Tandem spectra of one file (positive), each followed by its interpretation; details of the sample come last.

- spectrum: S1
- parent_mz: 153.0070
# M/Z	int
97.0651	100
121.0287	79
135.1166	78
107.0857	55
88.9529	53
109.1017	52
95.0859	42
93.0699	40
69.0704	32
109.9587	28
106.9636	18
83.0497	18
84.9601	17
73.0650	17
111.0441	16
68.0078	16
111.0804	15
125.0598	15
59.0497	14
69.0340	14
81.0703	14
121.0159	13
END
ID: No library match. Formula: undetermined. It comes off at 16.7 min.

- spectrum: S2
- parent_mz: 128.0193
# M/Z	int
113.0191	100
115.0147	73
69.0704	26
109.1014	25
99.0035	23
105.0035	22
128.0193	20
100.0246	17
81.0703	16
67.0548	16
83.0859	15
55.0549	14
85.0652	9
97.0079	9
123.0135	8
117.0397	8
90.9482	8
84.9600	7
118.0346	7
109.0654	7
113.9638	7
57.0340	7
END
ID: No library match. Formula: undetermined. Losses from the precursor: CO to 100.0246. It comes off at 16.8 min.

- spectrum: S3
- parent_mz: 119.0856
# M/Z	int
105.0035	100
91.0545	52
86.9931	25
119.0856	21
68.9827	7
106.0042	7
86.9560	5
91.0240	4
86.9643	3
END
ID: Ion formula probably C9H11+. Possibly formed in the source. Much of the strong signal is not assigned to this ion. It comes off at 16.8 min.

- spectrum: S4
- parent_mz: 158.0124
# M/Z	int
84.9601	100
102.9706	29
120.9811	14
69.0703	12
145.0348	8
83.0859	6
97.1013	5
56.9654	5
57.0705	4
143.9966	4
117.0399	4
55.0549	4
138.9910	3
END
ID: Reads as calcium adduct ion (CaC4H8NO3+). (p = 0.67). It comes off at 16.8 min.

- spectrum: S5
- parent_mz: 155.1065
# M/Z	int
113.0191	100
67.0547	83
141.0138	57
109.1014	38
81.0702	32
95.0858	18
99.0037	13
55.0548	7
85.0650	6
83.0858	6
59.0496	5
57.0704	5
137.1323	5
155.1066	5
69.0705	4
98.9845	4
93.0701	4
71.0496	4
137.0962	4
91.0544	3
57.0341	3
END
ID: C9H15O2+; most likely C9H14O2 as [M+H]+. No structure assigned. (p = 0.78). It comes off at 16.7 min.
Peak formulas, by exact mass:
m/z 55.0548 C4H7+ (C5H8O2 lost)
m/z 57.0704 C4H9+ (C5H6O2 lost)
m/z 59.0496 C3H7O+ (C6H8O lost)
m/z 67.0547 C5H7+ (C4H8O2 lost)
m/z 69.0705 C5H9+ (C4H6O2 lost)
m/z 81.0702 C6H9+ (C3H6O2 lost)
m/z 83.0858 C6H11+ (C3H4O2 lost)
m/z 85.0650 C5H9O+ (C4H6O lost)
m/z 95.0858 C7H11+ (C2H4O2 lost)
m/z 109.1014 C8H13+ (CH2O2 lost)
m/z 155.1066 C9H15O2+ precursor
Candidates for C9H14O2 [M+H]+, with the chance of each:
5-pentyl-3H-furan-2-one, CCCCCC1=CCC(=O)O1 12%
other 88%

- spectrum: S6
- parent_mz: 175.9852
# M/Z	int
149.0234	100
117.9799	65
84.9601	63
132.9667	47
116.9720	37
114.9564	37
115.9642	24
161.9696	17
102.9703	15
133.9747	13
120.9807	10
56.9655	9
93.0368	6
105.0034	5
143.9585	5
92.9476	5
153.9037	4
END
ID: Likely inorganic or metal-containing ion. (p = 0.80). It comes off at 16.6 min.

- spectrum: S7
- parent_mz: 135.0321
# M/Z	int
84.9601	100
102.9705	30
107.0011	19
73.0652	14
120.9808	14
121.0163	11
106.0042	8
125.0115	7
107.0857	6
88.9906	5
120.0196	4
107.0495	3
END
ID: Reads as magnesium adduct ion (MgC3H11O2S+). (p = 0.85). It comes off at 16.7 min.

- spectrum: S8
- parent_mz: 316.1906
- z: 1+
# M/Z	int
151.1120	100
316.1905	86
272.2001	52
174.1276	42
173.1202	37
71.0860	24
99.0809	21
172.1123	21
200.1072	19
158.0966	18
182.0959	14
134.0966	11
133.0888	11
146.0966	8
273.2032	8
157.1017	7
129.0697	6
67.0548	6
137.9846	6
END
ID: C19H26NO3+; most likely C19H25NO3 as [M+H]+. No structure assigned. (p = 0.77). It comes off at 16.7 min.
Peak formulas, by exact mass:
m/z 67.0548 C5H7+
m/z 71.0860 C5H11+
m/z 99.0809 C6H11O+
m/z 129.0697 C10H9+ (C9H17NO3 lost)
m/z 134.0966 C9H12N+ (C10H14O3 lost)
m/z 146.0966 C10H12N+ (C9H14O3 lost)
m/z 151.1120 C10H15O+ (C9H11NO2 lost)
m/z 157.1017 C12H13+ (C7H13NO3 lost)
m/z 158.0966 C11H12N+ (C8H14O3 lost)
m/z 172.1123 C12H14N+ (C7H12O3 lost)
m/z 173.1202 C12H15N+•
m/z 174.1276 C12H16N+ (C7H10O3 lost)
m/z 200.1072 C13H14NO+ (C6H12O2 lost)
m/z 316.1905 C19H26NO3+ precursor

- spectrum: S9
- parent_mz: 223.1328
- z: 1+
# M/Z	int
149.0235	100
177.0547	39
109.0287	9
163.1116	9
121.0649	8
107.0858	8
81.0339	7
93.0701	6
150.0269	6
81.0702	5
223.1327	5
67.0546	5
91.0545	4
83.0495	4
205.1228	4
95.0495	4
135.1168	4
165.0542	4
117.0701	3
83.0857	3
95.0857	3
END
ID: Ion formula C13H19O3+; adduct and structure open. Much of the strong signal is not assigned to this ion. It comes off at 16.7 min.

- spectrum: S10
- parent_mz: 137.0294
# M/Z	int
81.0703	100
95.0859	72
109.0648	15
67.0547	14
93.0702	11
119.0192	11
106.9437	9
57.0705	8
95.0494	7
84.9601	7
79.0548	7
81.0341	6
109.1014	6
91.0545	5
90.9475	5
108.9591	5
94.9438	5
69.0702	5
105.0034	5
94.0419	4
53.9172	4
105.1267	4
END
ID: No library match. Formula: undetermined. Losses from the precursor: H2O to 119.0192. Small ions: 91.0545 C7H7+. It comes off at 16.7 min.

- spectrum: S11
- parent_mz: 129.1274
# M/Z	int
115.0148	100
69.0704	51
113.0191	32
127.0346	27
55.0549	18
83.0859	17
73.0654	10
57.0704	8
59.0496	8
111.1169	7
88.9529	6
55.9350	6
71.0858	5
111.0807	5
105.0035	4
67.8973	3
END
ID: C8H17O+; most likely C8H16O as [M+H]+. No structure assigned. Much of the strong signal is not assigned to this ion. It comes off at 16.8 min.

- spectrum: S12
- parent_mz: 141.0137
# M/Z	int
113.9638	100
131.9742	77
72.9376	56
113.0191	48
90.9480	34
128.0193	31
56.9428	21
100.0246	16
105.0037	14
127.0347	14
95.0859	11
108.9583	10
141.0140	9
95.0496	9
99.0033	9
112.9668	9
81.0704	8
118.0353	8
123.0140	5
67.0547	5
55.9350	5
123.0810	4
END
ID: Likely inorganic or metal-containing ion. (p = 0.80). It comes off at 16.7 min.

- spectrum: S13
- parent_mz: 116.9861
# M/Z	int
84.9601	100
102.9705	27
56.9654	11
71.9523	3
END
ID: Likely inorganic or metal-containing ion. (p = 0.80). It comes off at 16.7 min.

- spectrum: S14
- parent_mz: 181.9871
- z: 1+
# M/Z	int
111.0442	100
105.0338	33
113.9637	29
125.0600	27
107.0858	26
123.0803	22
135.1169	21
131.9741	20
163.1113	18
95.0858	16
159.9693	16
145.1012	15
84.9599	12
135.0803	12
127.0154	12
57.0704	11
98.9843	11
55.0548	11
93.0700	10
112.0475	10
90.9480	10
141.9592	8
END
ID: Reads as iron adduct ion (FeC3H10O5+). This scan alone may not settle the call. (p = 0.88). It comes off at 16.7 min.

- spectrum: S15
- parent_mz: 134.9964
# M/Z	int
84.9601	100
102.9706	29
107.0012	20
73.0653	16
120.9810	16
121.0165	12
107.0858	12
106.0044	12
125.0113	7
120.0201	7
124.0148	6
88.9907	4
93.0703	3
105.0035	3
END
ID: Likely metal adduct ion. (p = 0.83). It comes off at 16.8 min.

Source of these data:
Sample origin: Pavona decussata
Mass spectrometer: ThermoTM Q-ExactiveTM mass spectrometer
Preparation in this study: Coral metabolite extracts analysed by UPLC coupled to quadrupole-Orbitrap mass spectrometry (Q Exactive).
Sample: material: coral
Data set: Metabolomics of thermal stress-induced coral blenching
